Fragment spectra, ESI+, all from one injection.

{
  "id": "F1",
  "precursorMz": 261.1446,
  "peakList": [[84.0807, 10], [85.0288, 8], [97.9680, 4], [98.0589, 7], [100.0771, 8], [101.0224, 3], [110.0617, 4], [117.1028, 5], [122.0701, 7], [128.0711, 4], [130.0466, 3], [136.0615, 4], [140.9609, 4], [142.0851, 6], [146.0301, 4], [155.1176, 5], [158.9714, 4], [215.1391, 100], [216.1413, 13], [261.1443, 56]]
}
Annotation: Likely formula C11H20N2O5 ([M+H]+, ion C11H21N2O5+). Class: Carboxylic acids and derivatives. This scan alone may not settle the call. (p = 0.91). tR 38 s.
Peak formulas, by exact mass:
84.0807 C5H10N+
85.0288 C4H5O2+
117.1028 C5H13N2O+
155.1176 C8H15N2O+
215.1391 C10H19N2O3+ loss of CH2O2
261.1443 C11H21N2O5+ (precursor)

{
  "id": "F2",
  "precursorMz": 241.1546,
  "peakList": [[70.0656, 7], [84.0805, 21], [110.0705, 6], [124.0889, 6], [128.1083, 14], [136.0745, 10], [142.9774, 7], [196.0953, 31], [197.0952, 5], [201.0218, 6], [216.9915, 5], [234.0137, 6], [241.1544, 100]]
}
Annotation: Tentative composition C12H21N2O3+. tR 40 s.

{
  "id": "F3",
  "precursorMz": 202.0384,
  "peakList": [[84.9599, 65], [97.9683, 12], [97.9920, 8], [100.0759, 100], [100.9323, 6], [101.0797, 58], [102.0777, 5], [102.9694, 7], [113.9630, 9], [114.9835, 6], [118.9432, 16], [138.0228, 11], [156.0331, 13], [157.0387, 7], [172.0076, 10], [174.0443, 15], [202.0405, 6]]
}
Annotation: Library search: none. Formula: undetermined. Losses from the precursor: CO to 174.0443, CH2O2 to 156.0331, CH2O2 + H2O to 138.0228. tR 70 s.

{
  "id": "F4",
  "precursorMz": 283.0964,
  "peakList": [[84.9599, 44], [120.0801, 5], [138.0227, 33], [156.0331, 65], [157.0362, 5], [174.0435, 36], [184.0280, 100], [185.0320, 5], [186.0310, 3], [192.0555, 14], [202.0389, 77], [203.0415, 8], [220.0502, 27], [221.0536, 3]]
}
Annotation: Reads as calcium adduct ion (CaC11H19N2O4+). (p = 0.78). tR 79 s.

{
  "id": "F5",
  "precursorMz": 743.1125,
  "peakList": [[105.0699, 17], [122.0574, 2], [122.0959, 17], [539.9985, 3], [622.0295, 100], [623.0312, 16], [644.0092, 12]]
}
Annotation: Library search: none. Formula: undetermined. By mass alone: 122.0959 C8H12N+, 105.0699 C8H9+. tR 90 s.

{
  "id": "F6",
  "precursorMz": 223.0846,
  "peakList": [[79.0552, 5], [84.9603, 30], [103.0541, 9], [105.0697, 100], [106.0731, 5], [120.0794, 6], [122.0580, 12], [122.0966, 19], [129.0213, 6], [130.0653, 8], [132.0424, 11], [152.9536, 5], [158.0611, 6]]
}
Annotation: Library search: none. Formula: undetermined. By mass alone: 130.0653 C9H8N+, 105.0697 C8H9+, 103.0541 C8H7+. tR 101 s.

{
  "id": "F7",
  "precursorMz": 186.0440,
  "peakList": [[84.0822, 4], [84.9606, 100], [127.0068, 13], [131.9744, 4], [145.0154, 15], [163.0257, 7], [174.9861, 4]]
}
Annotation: Reads as calcium adduct ion (CaC6H12NO3+). (p = 0.84). tR 149 s.

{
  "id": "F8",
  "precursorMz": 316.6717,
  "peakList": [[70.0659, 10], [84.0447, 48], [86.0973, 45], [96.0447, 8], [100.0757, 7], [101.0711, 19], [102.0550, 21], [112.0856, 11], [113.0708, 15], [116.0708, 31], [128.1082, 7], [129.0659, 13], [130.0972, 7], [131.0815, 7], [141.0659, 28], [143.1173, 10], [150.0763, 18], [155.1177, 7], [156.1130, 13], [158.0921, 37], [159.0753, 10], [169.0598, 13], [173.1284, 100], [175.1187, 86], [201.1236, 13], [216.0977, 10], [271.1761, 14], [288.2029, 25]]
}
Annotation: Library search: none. Formula: undetermined. By mass alone: 116.0708 C5H10NO2+, 113.0708 C5H9N2O+, 102.0550 C4H8NO2+, 101.0711 C4H9N2O+, 100.0757 C5H10NO+, 96.0447 C5H6NO+, 84.0447 C4H6NO+. tR 174 s.

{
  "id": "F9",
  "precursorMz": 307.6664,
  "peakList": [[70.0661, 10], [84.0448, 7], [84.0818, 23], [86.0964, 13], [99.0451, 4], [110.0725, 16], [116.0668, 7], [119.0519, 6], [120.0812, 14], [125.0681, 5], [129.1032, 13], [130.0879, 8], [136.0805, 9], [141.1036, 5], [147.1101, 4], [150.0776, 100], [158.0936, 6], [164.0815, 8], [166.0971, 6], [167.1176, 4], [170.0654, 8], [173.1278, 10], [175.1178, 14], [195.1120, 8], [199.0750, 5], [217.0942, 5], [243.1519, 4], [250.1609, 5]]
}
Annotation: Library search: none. Formula: undetermined. By mass alone: 86.0964 C5H12N+, 84.0448 C4H6NO+. tR 174 s.

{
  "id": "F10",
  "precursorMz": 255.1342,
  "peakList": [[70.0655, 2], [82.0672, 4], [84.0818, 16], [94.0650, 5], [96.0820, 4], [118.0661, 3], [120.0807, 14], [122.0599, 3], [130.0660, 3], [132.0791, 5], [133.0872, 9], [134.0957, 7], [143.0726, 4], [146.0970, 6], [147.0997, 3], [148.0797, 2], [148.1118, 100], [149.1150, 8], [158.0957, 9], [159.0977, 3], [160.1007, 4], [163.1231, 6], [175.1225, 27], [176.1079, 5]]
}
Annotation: Likely formula C12H18N2O4 ([M+H]+, ion C12H19N2O4+). (p = 0.90). tR 175 s.
Peak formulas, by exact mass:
84.0818 C5H10N+
94.0650 C6H8N+
120.0807 C8H10N+
134.0957 C9H12N+
146.0970 C10H12N+
148.1118 C10H14N+
158.0957 C11H12N+ loss of CH7NO4
163.1231 C10H15N2+ loss of C2H4O4
175.1225 C11H15N2+ loss of CH4O4
176.1079 C11H14NO+ loss of CH5NO3
Ranked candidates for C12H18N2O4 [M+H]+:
pyrraline, NC(CCCCn1c(C=O)ccc1CO)C(=O)O, p=30%
none of these, p=70%

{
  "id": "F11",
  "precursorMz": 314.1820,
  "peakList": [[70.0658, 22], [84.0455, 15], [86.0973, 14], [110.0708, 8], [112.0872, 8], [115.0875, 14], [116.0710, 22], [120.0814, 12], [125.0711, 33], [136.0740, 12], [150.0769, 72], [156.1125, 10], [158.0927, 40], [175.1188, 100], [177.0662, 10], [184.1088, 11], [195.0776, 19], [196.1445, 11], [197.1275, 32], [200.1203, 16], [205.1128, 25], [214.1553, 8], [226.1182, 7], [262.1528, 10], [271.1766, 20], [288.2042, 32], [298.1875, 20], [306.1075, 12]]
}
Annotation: Tentative composition C12H28NO8+. The call may need more than this one scan. tR 177 s.

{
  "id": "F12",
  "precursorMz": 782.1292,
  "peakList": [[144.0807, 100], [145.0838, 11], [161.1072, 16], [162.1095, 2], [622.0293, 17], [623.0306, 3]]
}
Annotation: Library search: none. Formula: undetermined. By mass alone: 161.1072 C10H13N2+, 144.0807 C10H10N+. tR 178 s.

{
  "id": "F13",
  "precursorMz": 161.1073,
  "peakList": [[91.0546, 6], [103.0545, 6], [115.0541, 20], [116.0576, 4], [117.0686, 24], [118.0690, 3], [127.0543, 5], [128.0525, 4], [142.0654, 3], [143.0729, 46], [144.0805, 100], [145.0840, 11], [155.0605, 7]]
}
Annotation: Likely Tryptamine, NCCc1c[nH]c2ccccc12 (C10H12N2, [M+H]+). Class: Indoles and derivatives. (p = 0.83). tR 179 s.
Peak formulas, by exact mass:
91.0546 C7H7+ loss of C3H6N2
103.0545 C8H7+ loss of C2H6N2
115.0541 C9H7+ loss of CH6N2
143.0729 C10H9N+•
144.0805 C10H10N+ loss of NH3
Ranked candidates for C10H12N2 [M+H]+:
Tryptamine, NCCc1c[nH]c2ccccc12, p=83%
none of these, p=17%

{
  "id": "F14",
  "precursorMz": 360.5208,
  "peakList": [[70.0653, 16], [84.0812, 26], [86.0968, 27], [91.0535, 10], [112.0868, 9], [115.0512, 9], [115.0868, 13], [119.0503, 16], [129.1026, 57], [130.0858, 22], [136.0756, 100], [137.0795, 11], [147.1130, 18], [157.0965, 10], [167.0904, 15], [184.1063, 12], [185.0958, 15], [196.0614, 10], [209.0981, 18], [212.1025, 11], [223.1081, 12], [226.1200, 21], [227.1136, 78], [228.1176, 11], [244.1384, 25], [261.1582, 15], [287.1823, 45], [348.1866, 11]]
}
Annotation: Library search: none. Formula: undetermined. By mass alone: 147.1130 C6H15N2O2+, 136.0756 C8H10NO+, 129.1026 C6H13N2O+, 115.0868 C5H11N2O+, 112.0868 C5H10N3+, 86.0968 C5H12N+, 84.0812 C5H10N+, 70.0653 C4H8N+. tR 182 s.

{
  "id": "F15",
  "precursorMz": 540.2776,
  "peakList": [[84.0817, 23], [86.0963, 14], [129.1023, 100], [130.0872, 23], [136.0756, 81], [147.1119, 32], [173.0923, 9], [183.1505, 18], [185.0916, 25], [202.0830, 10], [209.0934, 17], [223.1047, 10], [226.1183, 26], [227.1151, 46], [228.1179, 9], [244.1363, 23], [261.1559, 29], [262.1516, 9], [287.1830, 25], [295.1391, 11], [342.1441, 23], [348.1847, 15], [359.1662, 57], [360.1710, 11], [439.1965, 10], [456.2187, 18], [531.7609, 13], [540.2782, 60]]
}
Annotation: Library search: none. Formula: undetermined. By mass alone: 173.0923 C7H13N2O3+, 136.0756 C8H10NO+, 129.1023 C6H13N2O+, 86.0963 C5H12N+. tR 182 s.

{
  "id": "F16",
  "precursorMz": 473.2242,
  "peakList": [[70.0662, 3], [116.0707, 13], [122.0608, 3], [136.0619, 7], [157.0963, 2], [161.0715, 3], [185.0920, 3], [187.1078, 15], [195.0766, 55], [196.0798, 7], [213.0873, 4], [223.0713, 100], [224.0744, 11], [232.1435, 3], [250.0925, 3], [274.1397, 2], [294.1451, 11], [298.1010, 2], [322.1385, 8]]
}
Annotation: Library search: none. Formula: undetermined. By mass alone: 136.0619 C5H6N5+, 116.0707 C5H10NO2+. tR 184 s.

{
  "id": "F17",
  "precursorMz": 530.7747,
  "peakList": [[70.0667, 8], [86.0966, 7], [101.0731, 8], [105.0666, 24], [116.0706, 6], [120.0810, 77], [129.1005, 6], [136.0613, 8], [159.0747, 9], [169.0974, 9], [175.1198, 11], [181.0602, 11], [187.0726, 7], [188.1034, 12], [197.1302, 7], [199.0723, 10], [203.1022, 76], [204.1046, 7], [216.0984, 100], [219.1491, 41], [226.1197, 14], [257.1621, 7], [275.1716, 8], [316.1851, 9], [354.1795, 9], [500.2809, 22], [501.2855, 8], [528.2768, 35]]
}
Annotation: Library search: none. Formula: undetermined. By mass alone: 169.0974 C8H13N2O2+, 120.0810 C8H10N+, 116.0706 C5H10NO2+, 86.0966 C5H12N+. tR 186 s.

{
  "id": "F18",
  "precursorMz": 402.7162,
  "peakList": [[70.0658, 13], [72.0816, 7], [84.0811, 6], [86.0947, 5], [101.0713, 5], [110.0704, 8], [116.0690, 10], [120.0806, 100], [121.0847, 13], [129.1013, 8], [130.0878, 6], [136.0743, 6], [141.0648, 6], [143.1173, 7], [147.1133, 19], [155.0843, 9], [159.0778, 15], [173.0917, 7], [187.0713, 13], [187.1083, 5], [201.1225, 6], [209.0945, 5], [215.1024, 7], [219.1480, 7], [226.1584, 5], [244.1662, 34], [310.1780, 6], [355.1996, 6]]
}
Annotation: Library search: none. Formula: undetermined. By mass alone: 173.0917 C7H13N2O3+, 147.1133 C6H15N2O2+, 120.0806 C8H10N+, 101.0713 C4H9N2O+, 84.0811 C5H10N+. tR 187 s.

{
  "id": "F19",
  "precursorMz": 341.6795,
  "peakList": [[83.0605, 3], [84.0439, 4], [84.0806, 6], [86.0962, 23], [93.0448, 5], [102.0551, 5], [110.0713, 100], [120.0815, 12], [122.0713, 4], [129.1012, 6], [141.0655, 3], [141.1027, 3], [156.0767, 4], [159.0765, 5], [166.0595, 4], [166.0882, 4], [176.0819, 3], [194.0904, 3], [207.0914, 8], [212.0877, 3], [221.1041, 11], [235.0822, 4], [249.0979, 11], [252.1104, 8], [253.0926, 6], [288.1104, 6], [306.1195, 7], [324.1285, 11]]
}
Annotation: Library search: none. Formula: undetermined. By mass alone: 110.0713 C5H8N3+, 102.0551 C4H8NO2+, 86.0962 C5H12N+, 84.0806 C5H10N+. tR 190 s.

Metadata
Species: Acinonyx jubatus
Mass spectrometer: maXis
Sample metadata: method: C18 positive ESI maXis; treatment: original diet (Special Beef); health: unhealthy; material: feces
Project: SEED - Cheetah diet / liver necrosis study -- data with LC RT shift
